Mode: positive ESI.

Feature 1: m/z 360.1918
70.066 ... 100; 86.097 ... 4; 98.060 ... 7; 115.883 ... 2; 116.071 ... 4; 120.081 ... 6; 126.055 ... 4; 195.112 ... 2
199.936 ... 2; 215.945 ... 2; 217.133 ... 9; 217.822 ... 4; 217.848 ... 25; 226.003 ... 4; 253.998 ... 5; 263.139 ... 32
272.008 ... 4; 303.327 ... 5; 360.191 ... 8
Tentatively Pro-Pro-Phe, O=C(O)C(Cc1ccccc1)NC(=O)C1CCCN1C(=O)C1CCCN1 or a related isomer (C19H25N3O4, [M+H]+). Class: Polypeptides. Estimated probability 0.60. Retention time: 49 s.
Annotated peaks: 70.066 = C4H8N+; 98.060 = C5H8NO+; 116.071 = C5H10NO2+; 120.081 = C8H10N+; 217.133 = C13H17N2O+; 263.139 = C14H19N2O3+ loss of C5H7NO; 360.191 = C19H26N3O4+ (precursor)
Ranked candidates for C19H25N3O4 [M+H]+: Pro-Pro-Phe, O=C(O)C(Cc1ccccc1)NC(=O)C1CCCN1C(=O)C1CCCN1 (60%); none of these (40%)

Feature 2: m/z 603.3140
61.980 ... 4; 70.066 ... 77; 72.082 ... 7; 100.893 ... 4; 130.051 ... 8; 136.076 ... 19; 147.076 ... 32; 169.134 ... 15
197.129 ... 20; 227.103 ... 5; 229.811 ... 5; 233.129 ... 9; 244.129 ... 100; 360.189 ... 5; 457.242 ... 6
Likely CC(C)C(N)C(=O)N1CCCC1C(=O)NC(Cc1ccc(O)cc1)C(=O)N1CCCC1C(=O)NC(CCC(N)=O)C(=O)O or a close isomer (C29H42N6O8, [M+H]+). Class: Polypeptides. Estimated probability 0.78. Retention time: 50 s.
Annotated peaks: 70.066 = C4H8N+; 72.082 = C4H10N+; 130.051 = C5H8NO3+; 136.076 = C8H10NO+; 147.076 = C5H11N2O3+; 169.134 = C9H17N2O+; 197.129 = C10H17N2O2+; 227.103 = C10H15N2O4+; 233.129 = C13H17N2O2+; 244.129 = C10H18N3O4+; 457.242 = C19H33N6O7+
Ranked candidates for C29H42N6O8 [M+H]+: CC(C)C(N)C(=O)N1CCCC1C(=O)NC(Cc1ccc(O)cc1)C(=O)N1CCCC1C(=O)NC(CCC(N)=O)C(=O)O (78%); none of these (22%)

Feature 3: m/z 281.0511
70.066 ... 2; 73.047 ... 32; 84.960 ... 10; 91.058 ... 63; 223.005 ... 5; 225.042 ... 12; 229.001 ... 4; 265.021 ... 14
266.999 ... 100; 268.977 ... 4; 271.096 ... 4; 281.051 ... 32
Reads as siloxane background ion. Estimated probability 0.95. Retention time: 52 s.

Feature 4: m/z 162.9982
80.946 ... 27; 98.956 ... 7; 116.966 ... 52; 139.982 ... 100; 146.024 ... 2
Reads as inorganic or metal-containing ion. Estimated probability 0.80. Retention time: 52 s.

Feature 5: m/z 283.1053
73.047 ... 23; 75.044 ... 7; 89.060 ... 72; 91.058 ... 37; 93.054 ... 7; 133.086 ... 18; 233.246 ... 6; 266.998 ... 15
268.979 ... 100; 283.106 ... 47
Ion formula C14H16N2NaO3+; adduct and structure open. This ion alone may not settle the call. Much of the strong signal is not assigned to this ion. Retention time: 51 s.

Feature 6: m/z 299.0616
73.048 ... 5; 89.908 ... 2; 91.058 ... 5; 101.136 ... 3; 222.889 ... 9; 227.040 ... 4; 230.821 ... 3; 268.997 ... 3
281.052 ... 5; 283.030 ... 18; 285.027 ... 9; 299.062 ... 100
Reads as metal adduct ion. Estimated probability 0.52. Retention time: 51 s.

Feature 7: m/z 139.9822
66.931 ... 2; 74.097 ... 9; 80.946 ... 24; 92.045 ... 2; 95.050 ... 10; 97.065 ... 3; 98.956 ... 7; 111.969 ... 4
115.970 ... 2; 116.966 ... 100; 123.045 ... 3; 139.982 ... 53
Reads as inorganic or metal-containing ion. Estimated probability 0.80. Retention time: 49 s.

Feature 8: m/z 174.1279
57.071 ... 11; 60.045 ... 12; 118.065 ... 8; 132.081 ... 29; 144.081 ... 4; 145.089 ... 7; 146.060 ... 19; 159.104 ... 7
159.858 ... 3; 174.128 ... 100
Tentatively 2,2,4-Trimethyl-1,2-dihydroquinoline, CC1=CC(C)(C)Nc2ccccc21 or a related isomer (C12H15N, [M+H]+). Estimated probability 0.54. Retention time: 51 s.
Annotated peaks: 57.071 = C4H9+; 118.065 = C8H8N+ loss of C4H8; 132.081 = C9H10N+ loss of C3H6; 144.081 = C10H10N+ loss of C2H6; 145.089 = C10H11N+•; 159.104 = C11H13N+•; 174.128 = C12H16N+ (precursor)
Ranked candidates for C12H15N [M+H]+: 2,2,4-Trimethyl-1,2-dihydroquinoline, CC1=CC(C)(C)Nc2ccccc21 (39%); 3-tert-butyl-1H-indole, CC(C)(C)c1c[nH]c2ccccc12 (3%); none of these (58%)

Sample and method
Listed for the study as a whole: Botrytis cinerea, Bacillus subtilis
Acquired on: Q Exactive HF
Study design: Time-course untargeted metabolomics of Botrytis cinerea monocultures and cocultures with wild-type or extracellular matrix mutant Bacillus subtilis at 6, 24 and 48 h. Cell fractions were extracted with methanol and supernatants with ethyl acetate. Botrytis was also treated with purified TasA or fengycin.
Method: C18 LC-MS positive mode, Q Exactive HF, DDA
Project: Botrytis-Bacillus - Interaction
Accession: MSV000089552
